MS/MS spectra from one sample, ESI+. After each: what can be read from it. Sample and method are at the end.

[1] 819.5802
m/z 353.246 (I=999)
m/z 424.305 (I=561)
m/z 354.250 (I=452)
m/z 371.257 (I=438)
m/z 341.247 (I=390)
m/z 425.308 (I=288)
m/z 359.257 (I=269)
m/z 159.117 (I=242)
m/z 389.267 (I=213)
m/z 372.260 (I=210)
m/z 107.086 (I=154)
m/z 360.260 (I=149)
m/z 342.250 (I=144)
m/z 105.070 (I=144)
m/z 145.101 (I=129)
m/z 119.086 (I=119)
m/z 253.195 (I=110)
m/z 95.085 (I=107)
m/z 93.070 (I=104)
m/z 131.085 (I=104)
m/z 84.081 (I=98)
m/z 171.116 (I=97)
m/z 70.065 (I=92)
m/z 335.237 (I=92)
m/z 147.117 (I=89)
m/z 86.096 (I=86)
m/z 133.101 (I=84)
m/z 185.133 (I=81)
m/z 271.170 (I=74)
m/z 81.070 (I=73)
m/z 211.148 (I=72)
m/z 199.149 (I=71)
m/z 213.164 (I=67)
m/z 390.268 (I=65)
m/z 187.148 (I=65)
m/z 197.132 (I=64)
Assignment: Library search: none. No formula scored well. Fragments with one fitting formula: 171.116 C13H15+, 159.117 C12H15+, 147.117 C11H15+, 145.101 C11H13+, 133.101 C10H13+, 131.085 C10H11+, 119.086 C9H11+, 107.086 C8H11+, 105.070 C8H9+, 95.085 C7H11+, 93.070 C7H9+, 86.096 C5H12N+, 84.081 C5H10N+, 81.070 C6H9+, 70.065 C4H8N+. tR 347 s.

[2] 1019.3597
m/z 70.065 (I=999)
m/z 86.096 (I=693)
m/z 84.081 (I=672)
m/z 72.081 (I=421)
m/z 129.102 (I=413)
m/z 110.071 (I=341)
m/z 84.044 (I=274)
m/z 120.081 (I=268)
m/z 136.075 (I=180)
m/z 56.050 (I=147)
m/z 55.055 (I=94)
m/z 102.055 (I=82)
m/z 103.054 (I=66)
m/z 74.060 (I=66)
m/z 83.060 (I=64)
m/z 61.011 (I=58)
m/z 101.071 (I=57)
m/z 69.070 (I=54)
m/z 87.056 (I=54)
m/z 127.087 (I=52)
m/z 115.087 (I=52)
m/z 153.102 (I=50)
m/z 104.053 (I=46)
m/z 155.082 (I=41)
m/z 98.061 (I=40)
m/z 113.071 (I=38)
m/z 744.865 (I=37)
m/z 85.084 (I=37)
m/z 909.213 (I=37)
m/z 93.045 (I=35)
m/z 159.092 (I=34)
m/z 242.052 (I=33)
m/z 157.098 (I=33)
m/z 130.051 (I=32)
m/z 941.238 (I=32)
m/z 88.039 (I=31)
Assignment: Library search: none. No formula scored well. Fragments with one fitting formula: 153.102 C8H13N2O+, 136.075 C8H10NO+, 129.102 C6H13N2O+, 127.087 C6H11N2O+, 120.081 C8H10N+, 115.087 C5H11N2O+, 110.071 C5H8N3+, 103.054 C8H7+, 102.055 C4H8NO2+, 101.071 C4H9N2O+, 87.056 C3H7N2O+, 86.096 C5H12N+, 84.081 C5H10N+, 84.044 C4H6NO+, 83.060 C4H7N2+, 74.060 C3H8NO+, 72.081 C4H10N+, 70.065 C4H8N+, 69.070 C5H9+, 56.050 C3H6N+, 55.055 C4H7+. Commonly read as 136.075 (tyrosine immonium), 120.081 (phenylalanine immonium), 110.071 (histidine immonium), though other structures fit. tR 313 s.

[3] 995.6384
m/z 498.324 (I=999) "C27H48NO5S+"
m/z 108.048 (I=940) "C3H10NOS+"
m/z 380.294 (I=560) "C26H38NO+"
m/z 480.314 (I=543) "C27H46NO4S+"
m/z 84.081 (I=450) "C5H10N+"
m/z 462.302 (I=428) "C27H44NO3S+"
m/z 70.065 (I=408) "C4H8N+"
m/z 444.292 (I=399) "C27H42NO2S+"
m/z 337.252 (I=369)
m/z 86.096 (I=353) "C5H12N+"
m/z 98.060 (I=347) "C5H8NO+"
m/z 319.242 (I=284)
m/z 129.102 (I=225) "C6H13N2O+"
m/z 72.081 (I=217) "C4H10N+"
m/z 209.132 (I=177)
m/z 120.081 (I=176) "C8H10N+"
m/z 398.304 (I=174) "C26H40NO2+"
m/z 110.071 (I=140)
m/z 136.076 (I=118) "C8H10NO+"
m/z 100.076 (I=112) "C5H10NO+"
m/z 159.117 (I=111) "C12H15+"
m/z 84.044 (I=111) "C4H6NO+"
m/z 126.091 (I=102) "C7H12NO+"
m/z 295.206 (I=98)
m/z 185.132 (I=94) "C14H17+"
m/z 133.101 (I=93) "C10H13+"
m/z 157.101 (I=88) "C12H13+"
m/z 213.163 (I=88) "C16H21+"
m/z 145.101 (I=87) "C11H13+"
m/z 95.086 (I=85) "C7H11+"
m/z 295.239 (I=84)
m/z 107.086 (I=82) "C8H11+"
m/z 90.037 (I=73) "C3H8NS+"
m/z 55.054 (I=72) "C4H7+"
m/z 533.272 (I=69)
m/z 225.163 (I=67) "C17H21+"
Assignment: Best ion formula, uncertain: C54H95N2O10S2+. Another ion of the same compound would help confirm this. Estimated probability 0.71. tR 333 s.

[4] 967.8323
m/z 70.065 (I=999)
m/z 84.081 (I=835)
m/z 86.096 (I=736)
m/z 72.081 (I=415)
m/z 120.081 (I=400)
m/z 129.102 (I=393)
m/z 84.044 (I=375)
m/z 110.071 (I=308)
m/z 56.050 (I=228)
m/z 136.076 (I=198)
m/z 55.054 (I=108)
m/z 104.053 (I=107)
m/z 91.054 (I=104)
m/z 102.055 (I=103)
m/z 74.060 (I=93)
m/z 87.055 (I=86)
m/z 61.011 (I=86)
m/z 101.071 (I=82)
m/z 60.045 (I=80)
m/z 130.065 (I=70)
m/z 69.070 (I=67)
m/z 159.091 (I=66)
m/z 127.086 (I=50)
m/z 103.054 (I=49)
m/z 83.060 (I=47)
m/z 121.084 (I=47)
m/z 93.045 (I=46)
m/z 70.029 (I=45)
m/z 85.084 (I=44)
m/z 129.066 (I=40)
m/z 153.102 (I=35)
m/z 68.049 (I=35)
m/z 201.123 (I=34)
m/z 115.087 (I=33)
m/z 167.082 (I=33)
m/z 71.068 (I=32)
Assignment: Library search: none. No formula scored well. Fragments with one fitting formula: 159.091 C10H11N2+, 136.076 C8H10NO+, 130.065 C9H8N+, 129.102 C6H13N2O+, 120.081 C8H10N+, 110.071 C5H8N3+, 102.055 C4H8NO2+, 101.071 C4H9N2O+, 91.054 C7H7+, 87.055 C3H7N2O+, 86.096 C5H12N+, 84.081 C5H10N+, 84.044 C4H6NO+, 74.060 C3H8NO+, 72.081 C4H10N+, 70.065 C4H8N+, 69.070 C5H9+, 60.045 C2H6NO+, 56.050 C3H6N+, 55.054 C4H7+. Commonly read as 136.076 (tyrosine immonium), 120.081 (phenylalanine immonium), 110.071 (histidine immonium), though other structures fit. tR 315 s.

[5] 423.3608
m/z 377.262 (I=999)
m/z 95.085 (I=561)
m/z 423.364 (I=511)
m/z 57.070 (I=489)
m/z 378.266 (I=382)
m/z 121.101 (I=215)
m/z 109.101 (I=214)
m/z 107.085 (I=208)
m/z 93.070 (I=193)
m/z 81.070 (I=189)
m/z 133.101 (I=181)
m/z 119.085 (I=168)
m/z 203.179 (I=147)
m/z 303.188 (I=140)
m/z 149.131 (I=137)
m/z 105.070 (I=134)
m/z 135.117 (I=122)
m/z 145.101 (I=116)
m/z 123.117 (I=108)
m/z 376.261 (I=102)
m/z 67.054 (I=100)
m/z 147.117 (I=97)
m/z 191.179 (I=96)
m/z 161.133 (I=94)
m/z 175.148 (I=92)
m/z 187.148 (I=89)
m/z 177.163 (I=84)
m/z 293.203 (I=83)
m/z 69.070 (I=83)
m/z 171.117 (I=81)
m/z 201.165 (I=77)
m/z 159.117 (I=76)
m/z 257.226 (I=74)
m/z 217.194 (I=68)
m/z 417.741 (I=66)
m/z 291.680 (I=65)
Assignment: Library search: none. No formula scored well. Fragments with one fitting formula: 171.117 C13H15+, 161.133 C12H17+, 159.117 C12H15+, 147.117 C11H15+, 145.101 C11H13+, 135.117 C10H15+, 133.101 C10H13+, 123.117 C9H15+, 121.101 C9H13+, 119.085 C9H11+, 109.101 C8H13+, 107.085 C8H11+, 105.070 C8H9+, 95.085 C7H11+, 93.070 C7H9+, 81.070 C6H9+, 69.070 C5H9+, 67.054 C5H7+, 57.070 C4H9+. tR 386 s.

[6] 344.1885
m/z 344.188 (I=999) "C17H30NO4S+ (precursor)"
m/z 239.146 (I=863) "C14H23OS+ (C3H7NO3 lost)"
m/z 222.184 (I=556) "C14H24NO+ (C3H6O3S lost)"
m/z 223.168 (I=293)
m/z 57.070 (I=238) "C4H9+"
m/z 88.039 (I=232) "C3H6NO2+"
m/z 155.143 (I=223) "C10H19O+ (C7H11NO3S lost)"
m/z 71.085 (I=201) "C5H11+"
m/z 81.070 (I=176) "C6H9+"
m/z 96.044 (I=174) "C5H6NO+"
m/z 67.054 (I=168) "C5H7+"
m/z 93.070 (I=155) "C7H9+"
m/z 85.101 (I=145) "C6H13+"
m/z 69.070 (I=137) "C5H9+"
m/z 95.086 (I=137) "C7H11+"
m/z 280.172 (I=128) "C16H26NOS+ (CH2O2 + H2O lost)"
m/z 139.021 (I=126) "C7H7OS+"
m/z 240.195 (I=124) "C14H26NO2+ (C3H4O2S lost)"
m/z 99.026 (I=95) "C5H7S+"
m/z 107.086 (I=88) "C8H11+"
m/z 253.194 (I=88)
m/z 137.133 (I=83) "C10H17+"
m/z 58.995 (I=76) "C2H3S+"
m/z 258.152 (I=68) "C13H24NO2S+ (C4H6O2 lost)"
m/z 267.779 (I=66)
m/z 79.054 (I=66) "C6H7+"
m/z 105.070 (I=65) "C8H9+"
m/z 121.157 (I=60)
m/z 181.157 (I=59)
m/z 54.040 (I=55)
Assignment: Ion C17H30NO4S+, likely [M+H]+ of C17H29NO4S; structure open. Likely class: Carboxylic acids and derivatives. Estimated probability 0.76. tR 352 s.

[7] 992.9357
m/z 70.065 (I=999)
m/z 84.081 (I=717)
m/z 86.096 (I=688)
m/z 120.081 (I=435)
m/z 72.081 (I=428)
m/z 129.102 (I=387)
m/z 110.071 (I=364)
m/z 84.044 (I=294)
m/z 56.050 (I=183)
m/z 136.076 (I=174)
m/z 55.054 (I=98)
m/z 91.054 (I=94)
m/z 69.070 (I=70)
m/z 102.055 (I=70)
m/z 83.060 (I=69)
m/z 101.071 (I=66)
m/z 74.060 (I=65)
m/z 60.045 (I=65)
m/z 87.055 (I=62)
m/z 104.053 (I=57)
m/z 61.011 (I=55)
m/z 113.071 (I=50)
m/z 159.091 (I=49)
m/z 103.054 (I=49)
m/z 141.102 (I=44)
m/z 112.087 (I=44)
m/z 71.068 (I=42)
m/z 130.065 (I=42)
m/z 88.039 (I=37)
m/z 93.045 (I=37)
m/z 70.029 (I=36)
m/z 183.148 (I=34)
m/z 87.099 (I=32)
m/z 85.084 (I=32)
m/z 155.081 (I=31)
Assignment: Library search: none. No formula scored well. Fragments with one fitting formula: 136.076 C8H10NO+, 129.102 C6H13N2O+, 120.081 C8H10N+, 113.071 C5H9N2O+, 110.071 C5H8N3+, 102.055 C4H8NO2+, 101.071 C4H9N2O+, 91.054 C7H7+, 87.055 C3H7N2O+, 86.096 C5H12N+, 84.081 C5H10N+, 84.044 C4H6NO+, 83.060 C4H7N2+, 74.060 C3H8NO+, 72.081 C4H10N+, 70.065 C4H8N+, 69.070 C5H9+, 60.045 C2H6NO+, 56.050 C3H6N+, 55.054 C4H7+. Commonly read as 136.076 (tyrosine immonium), 120.081 (phenylalanine immonium), 110.071 (histidine immonium), though other structures fit. tR 319 s.

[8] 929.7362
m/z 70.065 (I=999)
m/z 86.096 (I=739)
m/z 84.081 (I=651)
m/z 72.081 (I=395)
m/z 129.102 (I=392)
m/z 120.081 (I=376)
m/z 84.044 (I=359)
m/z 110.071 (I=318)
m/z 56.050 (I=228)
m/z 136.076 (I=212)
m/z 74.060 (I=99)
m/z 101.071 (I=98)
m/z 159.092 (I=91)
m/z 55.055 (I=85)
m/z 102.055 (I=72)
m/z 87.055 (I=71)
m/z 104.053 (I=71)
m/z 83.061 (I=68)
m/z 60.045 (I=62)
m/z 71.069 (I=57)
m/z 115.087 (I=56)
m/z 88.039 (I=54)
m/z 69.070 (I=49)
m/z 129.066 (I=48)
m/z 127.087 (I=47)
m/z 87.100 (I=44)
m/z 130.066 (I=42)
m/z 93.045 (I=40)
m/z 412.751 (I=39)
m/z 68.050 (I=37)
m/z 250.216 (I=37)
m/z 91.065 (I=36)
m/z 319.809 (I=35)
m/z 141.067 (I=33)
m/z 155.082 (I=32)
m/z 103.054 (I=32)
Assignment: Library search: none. No formula scored well. Fragments with one fitting formula: 159.092 C10H11N2+, 136.076 C8H10NO+, 129.102 C6H13N2O+, 120.081 C8H10N+, 115.087 C5H11N2O+, 110.071 C5H8N3+, 102.055 C4H8NO2+, 101.071 C4H9N2O+, 88.039 C3H6NO2+, 87.055 C3H7N2O+, 86.096 C5H12N+, 84.081 C5H10N+, 84.044 C4H6NO+, 83.061 C4H7N2+, 74.060 C3H8NO+, 72.081 C4H10N+, 70.065 C4H8N+, 60.045 C2H6NO+, 56.050 C3H6N+, 55.055 C4H7+. Commonly read as 136.076 (tyrosine immonium), 120.081 (phenylalanine immonium), 110.071 (histidine immonium), though other structures fit. tR 314 s.

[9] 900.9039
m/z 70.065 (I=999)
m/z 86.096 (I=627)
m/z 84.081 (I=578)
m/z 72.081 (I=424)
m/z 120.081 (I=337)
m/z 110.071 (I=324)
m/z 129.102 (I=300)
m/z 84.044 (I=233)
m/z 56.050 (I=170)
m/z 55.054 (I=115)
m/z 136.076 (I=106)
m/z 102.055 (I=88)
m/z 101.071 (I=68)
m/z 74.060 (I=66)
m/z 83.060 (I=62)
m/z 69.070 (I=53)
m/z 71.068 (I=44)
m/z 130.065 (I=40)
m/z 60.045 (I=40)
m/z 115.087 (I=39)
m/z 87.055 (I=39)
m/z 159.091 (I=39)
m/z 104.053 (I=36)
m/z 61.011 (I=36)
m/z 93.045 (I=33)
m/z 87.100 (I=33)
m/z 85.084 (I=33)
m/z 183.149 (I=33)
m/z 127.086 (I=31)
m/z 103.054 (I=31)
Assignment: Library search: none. No formula scored well. Fragments with one fitting formula: 136.076 C8H10NO+, 129.102 C6H13N2O+, 120.081 C8H10N+, 110.071 C5H8N3+, 102.055 C4H8NO2+, 101.071 C4H9N2O+, 86.096 C5H12N+, 84.081 C5H10N+, 84.044 C4H6NO+, 83.060 C4H7N2+, 74.060 C3H8NO+, 72.081 C4H10N+, 70.065 C4H8N+, 69.070 C5H9+, 56.050 C3H6N+, 55.054 C4H7+. Commonly read as 120.081 (phenylalanine immonium), 110.071 (histidine immonium), 86.096 (leucine or isoleucine immonium), though other structures fit. tR 306 s.

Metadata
Organism: Mus musculus
Mass spectrometer: Q Exactive
Preparation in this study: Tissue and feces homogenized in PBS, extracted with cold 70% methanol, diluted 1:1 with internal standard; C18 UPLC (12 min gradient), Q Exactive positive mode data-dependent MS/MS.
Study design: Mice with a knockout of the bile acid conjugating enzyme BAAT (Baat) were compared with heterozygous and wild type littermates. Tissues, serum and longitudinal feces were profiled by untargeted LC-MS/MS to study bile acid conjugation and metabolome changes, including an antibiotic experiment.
Sample: extract: 70% methanol; material: ileum
Title: BAAT knockout mouse metabolome
Keywords: Mouse, bile acid, BAAT
